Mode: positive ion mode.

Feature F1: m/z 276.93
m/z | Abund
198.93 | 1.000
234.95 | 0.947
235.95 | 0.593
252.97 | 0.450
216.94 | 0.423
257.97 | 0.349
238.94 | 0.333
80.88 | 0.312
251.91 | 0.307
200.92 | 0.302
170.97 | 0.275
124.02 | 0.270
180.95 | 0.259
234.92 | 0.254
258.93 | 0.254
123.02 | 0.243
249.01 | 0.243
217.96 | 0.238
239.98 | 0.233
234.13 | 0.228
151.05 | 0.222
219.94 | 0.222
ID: Reads as inorganic or metal-containing ion. Estimated probability 0.65. Retention 21.5 min.

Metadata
Organism or sample type: Mus musculus
MS platform: maXis
Study design: Mass spectrometry of mouse samples from a maternal immune stimulation model of autism. Samples cover feces, intestine, cecum, brain and serum, plus plant feed and control runs.
Material: brain
Title: Autism MIA mouse model 20140808
Tags: proteomics
